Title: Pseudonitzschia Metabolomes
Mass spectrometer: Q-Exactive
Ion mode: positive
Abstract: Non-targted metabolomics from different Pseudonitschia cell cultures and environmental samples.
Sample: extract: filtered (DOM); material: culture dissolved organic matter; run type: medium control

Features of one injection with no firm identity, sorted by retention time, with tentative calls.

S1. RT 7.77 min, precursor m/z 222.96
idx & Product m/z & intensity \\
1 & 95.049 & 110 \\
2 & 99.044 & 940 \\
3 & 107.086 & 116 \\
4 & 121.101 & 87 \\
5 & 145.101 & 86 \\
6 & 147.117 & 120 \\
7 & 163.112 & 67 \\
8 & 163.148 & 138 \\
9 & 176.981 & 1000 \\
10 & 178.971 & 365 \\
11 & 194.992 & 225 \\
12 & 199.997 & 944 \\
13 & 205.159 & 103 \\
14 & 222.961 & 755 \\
Reads as inorganic or metal-containing ion. This scan alone may not settle the call.

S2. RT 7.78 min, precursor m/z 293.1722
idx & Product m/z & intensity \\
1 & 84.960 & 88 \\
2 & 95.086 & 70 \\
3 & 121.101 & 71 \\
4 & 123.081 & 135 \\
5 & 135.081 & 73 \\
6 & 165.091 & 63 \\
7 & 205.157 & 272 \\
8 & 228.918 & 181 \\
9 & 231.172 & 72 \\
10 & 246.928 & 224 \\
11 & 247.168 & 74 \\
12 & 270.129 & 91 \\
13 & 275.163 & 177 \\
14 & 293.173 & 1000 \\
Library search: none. No confident formula. Low-mass fragments fit 123.081 C8H11O+, 121.101 C9H13+, 95.086 C7H11+.

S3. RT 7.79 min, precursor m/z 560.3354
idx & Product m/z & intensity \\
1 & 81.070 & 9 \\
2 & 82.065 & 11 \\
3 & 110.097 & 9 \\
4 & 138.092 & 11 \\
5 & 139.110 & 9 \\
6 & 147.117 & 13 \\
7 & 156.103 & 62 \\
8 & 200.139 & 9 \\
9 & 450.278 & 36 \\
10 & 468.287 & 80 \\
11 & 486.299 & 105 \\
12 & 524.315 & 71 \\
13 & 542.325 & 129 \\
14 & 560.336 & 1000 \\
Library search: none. No confident formula. Low-mass fragments fit 156.103 C8H14NO2+, 147.117 C11H15+, 138.092 C8H12NO+, 110.097 C7H12N+, 82.065 C5H8N+, 81.070 C6H9+.

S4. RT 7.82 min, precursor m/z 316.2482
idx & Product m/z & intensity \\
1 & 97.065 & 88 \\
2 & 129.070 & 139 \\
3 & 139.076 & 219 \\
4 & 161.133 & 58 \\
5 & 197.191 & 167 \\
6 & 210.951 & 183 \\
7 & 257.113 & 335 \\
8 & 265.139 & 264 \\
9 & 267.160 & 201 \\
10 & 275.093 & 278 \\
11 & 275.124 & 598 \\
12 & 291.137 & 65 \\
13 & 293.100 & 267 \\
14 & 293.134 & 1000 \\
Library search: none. No confident formula. Low-mass fragments fit 97.065 C6H9O+.

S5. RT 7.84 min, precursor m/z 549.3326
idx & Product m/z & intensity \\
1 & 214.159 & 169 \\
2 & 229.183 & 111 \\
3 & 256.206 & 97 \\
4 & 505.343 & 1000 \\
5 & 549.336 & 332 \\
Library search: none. No confident formula.

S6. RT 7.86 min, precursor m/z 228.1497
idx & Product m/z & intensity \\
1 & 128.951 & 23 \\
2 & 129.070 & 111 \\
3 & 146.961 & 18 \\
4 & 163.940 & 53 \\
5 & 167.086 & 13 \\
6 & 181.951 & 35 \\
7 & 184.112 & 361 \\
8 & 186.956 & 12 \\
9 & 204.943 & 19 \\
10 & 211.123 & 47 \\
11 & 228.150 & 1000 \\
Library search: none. No confident formula. Low-mass fragments fit 129.070 C10H9+.

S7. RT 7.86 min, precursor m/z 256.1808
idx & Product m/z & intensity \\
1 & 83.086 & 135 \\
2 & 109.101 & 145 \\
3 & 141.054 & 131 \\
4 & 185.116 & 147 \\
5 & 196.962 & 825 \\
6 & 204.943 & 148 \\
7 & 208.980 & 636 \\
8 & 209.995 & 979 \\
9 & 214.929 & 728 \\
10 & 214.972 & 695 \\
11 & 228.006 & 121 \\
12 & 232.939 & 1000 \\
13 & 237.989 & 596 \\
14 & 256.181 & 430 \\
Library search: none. No confident formula. Low-mass fragments fit 109.101 C8H13+, 83.086 C6H11+.

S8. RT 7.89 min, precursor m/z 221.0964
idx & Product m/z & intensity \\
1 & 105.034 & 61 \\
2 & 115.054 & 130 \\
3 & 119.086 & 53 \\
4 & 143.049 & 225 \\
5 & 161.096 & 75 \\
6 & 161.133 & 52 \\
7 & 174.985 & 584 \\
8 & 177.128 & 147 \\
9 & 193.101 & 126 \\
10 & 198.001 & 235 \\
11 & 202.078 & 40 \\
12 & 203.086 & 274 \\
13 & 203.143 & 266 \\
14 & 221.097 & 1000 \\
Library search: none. No confident formula. Low-mass fragments fit 115.054 C9H7+.
